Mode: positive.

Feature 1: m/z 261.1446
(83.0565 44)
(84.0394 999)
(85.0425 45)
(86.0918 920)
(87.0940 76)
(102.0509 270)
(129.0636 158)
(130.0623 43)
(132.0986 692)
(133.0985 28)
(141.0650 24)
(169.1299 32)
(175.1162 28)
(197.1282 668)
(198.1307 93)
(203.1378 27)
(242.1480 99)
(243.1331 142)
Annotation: Best ion formula, uncertain: C11H21N2O5+. This scan alone may not settle the call. RT 61 s.

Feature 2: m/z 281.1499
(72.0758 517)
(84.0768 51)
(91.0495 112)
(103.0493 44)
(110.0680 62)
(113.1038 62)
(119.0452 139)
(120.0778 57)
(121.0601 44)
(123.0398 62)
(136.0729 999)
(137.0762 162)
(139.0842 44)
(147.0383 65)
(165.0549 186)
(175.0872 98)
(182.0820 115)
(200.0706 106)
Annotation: [M+H]+ of C14H20N2O4; probably Val-Tyr, CC(C)C(N)C(=O)NC(Cc1ccc(O)cc1)C(=O)O or a near isomer. Class: Carboxylic acids and derivatives. (p = 0.74). RT 75 s.
Structure candidates for C14H20N2O4 [M+H]+, most likely first: Val-Tyr, CC(C)C(N)C(=O)NC(Cc1ccc(O)cc1)C(=O)O 74%; 2-(5-aminopentanoylamino)-3-(4-hydroxyphenyl)propanoic acid, NCCCCC(=O)NC(Cc1ccc(O)cc1)C(=O)O 4%; not listed 22%
Peak assignments: m/z 200.0706 C12H10NO2+ (C2H11NO2 lost); m/z 182.0820 C9H12NO3+ (C5H9NO lost); m/z 175.0872 C10H11N2O+; m/z 165.0549 C9H9O3+; m/z 123.0398 C2H7N2O4+; m/z 121.0601 C3H9N2O3+; m/z 119.0452 C3H7N2O3+; m/z 103.0493 C3H7N2O2+; m/z 91.0495 C2H7N2O2+

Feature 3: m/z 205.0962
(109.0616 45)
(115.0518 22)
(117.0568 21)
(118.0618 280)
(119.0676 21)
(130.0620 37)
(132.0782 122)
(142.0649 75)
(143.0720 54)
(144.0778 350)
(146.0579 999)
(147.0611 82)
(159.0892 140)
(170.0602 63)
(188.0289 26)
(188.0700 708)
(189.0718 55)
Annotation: Ion formula C11H13N2O2+; adduct and structure open. Some main peaks are unassigned, so the spectrum may be mixed. RT 87 s.

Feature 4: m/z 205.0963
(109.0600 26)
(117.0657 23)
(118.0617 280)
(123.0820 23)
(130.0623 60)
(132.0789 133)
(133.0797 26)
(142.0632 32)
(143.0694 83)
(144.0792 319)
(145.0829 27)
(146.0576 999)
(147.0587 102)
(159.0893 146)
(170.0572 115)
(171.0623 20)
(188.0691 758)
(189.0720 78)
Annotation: Neutral losses: NH3 to 188.0691, CH2O2 to 159.0893. No formula scored well. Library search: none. RT 88 s.

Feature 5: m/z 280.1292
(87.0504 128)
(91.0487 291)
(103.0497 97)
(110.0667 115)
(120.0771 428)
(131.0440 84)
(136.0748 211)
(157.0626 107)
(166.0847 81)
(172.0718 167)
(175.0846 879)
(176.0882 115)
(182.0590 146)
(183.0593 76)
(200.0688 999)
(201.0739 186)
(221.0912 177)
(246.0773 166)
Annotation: Ion formula C13H18N3O4+; adduct and structure open. RT 89 s.

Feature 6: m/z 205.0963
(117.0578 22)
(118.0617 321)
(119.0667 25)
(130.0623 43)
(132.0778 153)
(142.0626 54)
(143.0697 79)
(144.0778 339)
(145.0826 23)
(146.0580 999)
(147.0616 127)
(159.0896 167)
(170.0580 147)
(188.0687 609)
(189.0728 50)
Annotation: Neutral losses: NH3 to 188.0687, H2O + NH3 to 170.0580, CH2O2 to 159.0896. Formula candidates: C9H14N2NaO2+ (64% of fragment height). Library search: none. RT 90 s.

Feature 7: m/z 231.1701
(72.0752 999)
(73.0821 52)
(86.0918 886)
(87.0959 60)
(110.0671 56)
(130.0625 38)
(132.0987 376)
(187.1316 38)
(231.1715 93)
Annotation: Best ion formula, uncertain: C11H23N2O3+. Some main peaks are unassigned, so the spectrum may be mixed. RT 93 s.

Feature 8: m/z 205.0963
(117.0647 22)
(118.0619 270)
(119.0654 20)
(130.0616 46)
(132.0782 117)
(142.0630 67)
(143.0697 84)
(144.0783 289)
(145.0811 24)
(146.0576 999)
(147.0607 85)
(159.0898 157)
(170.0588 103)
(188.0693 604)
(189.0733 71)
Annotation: Neutral losses: NH3 to 188.0693, H2O + NH3 to 170.0588, CH2O2 to 159.0898. No formula scored well. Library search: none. RT 94 s.

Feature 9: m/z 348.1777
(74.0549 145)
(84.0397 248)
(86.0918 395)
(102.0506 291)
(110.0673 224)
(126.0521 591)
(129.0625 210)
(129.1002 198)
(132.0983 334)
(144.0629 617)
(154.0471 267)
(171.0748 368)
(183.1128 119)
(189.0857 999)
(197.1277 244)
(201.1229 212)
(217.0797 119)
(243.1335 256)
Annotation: Best ion formula, uncertain: C14H26N3O7+. This scan alone may not settle the call. RT 95 s.

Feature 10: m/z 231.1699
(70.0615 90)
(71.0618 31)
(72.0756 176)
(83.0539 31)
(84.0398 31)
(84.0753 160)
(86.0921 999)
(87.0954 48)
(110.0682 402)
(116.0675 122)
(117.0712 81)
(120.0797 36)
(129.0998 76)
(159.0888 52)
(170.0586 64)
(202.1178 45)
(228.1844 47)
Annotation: Likely formula C11H22N2O3 ([M+H]+, ion C11H23N2O3+). Some main peaks are unassigned, so the spectrum may be mixed. RT 97 s.

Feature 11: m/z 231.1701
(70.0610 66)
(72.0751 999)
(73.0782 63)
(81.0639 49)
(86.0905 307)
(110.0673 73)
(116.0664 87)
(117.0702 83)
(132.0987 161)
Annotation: Best ion formula, uncertain: C11H23N2O3+. This scan alone may not settle the call. Some main peaks are unassigned, so the spectrum may be mixed. RT 107 s.

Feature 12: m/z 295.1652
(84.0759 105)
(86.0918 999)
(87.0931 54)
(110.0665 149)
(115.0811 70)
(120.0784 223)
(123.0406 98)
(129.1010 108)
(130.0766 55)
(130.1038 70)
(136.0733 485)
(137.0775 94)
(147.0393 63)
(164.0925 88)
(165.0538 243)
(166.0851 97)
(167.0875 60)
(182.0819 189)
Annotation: Best ion formula, uncertain: C15H23N2O4+. This scan alone may not settle the call. Some main peaks are unassigned, so the spectrum may be mixed. RT 156 s.

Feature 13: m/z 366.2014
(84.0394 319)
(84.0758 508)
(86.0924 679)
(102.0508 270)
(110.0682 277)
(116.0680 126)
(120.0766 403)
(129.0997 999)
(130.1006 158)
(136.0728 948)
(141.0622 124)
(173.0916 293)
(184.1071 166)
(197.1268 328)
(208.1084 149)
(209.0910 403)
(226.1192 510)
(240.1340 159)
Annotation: Low-mass fragments fit 173.0916 C7H13N2O3+. No formula scored well. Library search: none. RT 171 s.

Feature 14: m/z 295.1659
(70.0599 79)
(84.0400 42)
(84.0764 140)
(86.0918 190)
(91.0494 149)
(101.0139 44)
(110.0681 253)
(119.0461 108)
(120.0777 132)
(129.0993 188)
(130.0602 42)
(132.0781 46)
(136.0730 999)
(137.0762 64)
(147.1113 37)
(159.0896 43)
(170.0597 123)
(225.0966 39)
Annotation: Likely formula C15H22N2O4 ([M+H]+, ion C15H23N2O4+). This scan alone may not settle the call. (p = 0.88). RT 171 s.
Peak assignments: m/z 119.0461 C3H7N2O3+; m/z 91.0494 C2H7N2O2+

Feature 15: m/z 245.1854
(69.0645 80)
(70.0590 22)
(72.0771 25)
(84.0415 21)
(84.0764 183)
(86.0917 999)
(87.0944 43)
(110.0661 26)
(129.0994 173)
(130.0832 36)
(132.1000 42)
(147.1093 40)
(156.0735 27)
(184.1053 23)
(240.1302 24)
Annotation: Best ion formula, uncertain: C12H25N2O3+. This scan alone may not settle the call. Some main peaks are unassigned, so the spectrum may be mixed. RT 172 s.

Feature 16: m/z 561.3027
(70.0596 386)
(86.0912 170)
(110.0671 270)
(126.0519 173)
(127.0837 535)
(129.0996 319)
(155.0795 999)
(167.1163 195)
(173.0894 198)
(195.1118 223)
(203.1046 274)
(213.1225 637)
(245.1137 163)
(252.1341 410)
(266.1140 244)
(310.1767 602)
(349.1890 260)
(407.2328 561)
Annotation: Best ion formula, uncertain: C27H41N6O7+. This scan alone may not settle the call. (p = 0.56). RT 177 s.
Structure candidates for C27H40N6O7 [M+H]+, most likely first: NCC(=O)N1CCCC1C(=O)N1CCCC1C(=O)N1CCCC1C(=O)N1CCCC1C(=O)N1CCCC1C(=O)O 26%; O=C(NCC(=O)N1CCCC1C(=O)N1CCCC1C(=O)N1CCCC1C(=O)N1CCCC1C(=O)O)C1CCCN1 (in silico) 3%; not listed 71%
Peak assignments: m/z 407.2328 C25H31N2O3+; m/z 310.1767 C15H24N3O4+; m/z 266.1140 C12H16N3O4+; m/z 252.1341 C12H18N3O3+; m/z 203.1046 C9H11N6+; m/z 195.1118 C8H13N5O+•; m/z 167.1163 C7H13N5+•; m/z 155.0795 C5H9N5O+•

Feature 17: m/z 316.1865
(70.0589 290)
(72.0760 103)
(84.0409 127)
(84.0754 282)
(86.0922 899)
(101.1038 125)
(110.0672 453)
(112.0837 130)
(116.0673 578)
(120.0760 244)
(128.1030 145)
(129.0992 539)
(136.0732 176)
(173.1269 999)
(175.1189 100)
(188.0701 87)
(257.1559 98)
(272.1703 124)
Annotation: Best ion formula, uncertain: C14H26N3O5+. This scan alone may not settle the call. RT 177 s.

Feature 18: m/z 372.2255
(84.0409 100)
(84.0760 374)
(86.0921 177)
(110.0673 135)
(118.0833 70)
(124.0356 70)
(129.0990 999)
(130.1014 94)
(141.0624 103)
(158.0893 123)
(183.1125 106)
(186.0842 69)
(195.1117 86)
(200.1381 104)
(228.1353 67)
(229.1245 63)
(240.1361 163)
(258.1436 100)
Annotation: Best ion formula, uncertain: C15H34NO9+. The call may need more than this one scan. RT 178 s.

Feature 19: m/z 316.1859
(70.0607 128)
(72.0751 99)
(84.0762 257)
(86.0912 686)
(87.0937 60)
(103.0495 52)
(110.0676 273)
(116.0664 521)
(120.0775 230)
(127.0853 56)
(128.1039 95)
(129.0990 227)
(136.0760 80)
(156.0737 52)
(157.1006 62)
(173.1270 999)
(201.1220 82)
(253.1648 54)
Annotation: Best ion formula, uncertain: C14H26N3O5+. This scan alone may not settle the call. RT 179 s.

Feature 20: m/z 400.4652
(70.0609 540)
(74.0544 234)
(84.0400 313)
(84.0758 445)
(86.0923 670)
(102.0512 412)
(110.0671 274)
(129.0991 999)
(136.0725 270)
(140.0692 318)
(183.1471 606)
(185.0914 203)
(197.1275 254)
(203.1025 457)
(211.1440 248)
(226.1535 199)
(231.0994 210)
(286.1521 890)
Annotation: No formula scored well. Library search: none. RT 180 s.

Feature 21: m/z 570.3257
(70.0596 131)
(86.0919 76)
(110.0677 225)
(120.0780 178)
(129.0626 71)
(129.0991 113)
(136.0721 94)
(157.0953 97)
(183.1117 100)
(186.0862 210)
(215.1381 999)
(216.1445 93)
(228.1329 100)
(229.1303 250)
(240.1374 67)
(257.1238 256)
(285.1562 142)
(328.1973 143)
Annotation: Best ion formula, uncertain: C25H44N7O8+. This scan alone may not settle the call. (p = 0.73). RT 187 s.
Peak assignments: m/z 285.1562 C12H21N4O4+; m/z 229.1303 C9H17N4O3+; m/z 228.1329 C8H16N6O2+•

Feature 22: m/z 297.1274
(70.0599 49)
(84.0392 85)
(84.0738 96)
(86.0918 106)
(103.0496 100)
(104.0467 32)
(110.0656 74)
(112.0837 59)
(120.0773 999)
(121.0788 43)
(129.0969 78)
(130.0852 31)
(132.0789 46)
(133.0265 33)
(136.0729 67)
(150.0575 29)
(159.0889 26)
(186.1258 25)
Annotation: Likely formula C14H20N2O3S ([M+H]+, ion C14H21N2O3S+). Class: Carboxylic acids and derivatives. (p = 0.76). RT 191 s.
Peak assignments: m/z 103.0496 C3H7N2O2+

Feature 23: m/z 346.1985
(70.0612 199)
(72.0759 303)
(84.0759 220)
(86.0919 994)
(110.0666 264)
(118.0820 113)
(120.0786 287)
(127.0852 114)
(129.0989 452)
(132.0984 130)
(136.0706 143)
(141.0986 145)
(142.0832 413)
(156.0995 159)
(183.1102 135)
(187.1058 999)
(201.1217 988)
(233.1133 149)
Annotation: Ion formula C15H28N3O6+; adduct and structure open. This scan alone may not settle the call. RT 192 s.

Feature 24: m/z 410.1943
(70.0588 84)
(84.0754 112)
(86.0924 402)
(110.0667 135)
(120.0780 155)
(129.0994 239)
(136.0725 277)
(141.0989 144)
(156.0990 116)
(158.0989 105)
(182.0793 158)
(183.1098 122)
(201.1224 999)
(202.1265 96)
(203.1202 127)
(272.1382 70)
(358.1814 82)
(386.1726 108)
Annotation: Ion formula C19H28N3O7+; adduct and structure open. This scan alone may not settle the call. RT 194 s.

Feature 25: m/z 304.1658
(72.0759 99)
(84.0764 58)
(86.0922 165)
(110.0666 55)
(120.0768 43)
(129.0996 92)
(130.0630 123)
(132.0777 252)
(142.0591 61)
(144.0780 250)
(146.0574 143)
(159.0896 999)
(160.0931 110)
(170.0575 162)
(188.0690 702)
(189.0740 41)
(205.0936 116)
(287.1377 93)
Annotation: Tentatively tryptophylvaline, CC(C)C(NC(=O)C(N)Cc1c[nH]c2ccccc12)C(=O)O or a related isomer (C16H21N3O3, [M+H]+). Class: Carboxylic acids and derivatives. This scan alone may not settle the call. (p = 0.68). RT 195 s.
Structure candidates for C16H21N3O3 [M+H]+, most likely first: tryptophylvaline, CC(C)C(NC(=O)C(N)Cc1c[nH]c2ccccc12)C(=O)O 68%; not listed 32%
Peak assignments: m/z 287.1377 C16H19N2O3+ (NH3 lost); m/z 132.0777 C4H10N3O2+

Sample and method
Organism or sample type: Homo sapiens
Mass spectrometer: maXis
Extract: ethyl acetate and methanol
Method: Bruker maXis Impact II, C18 reversed-phase LC-MS/MS
Clinical group: cystic fibrosis
Material: sputum
Data set: Longitudinal CF Sputum Samples
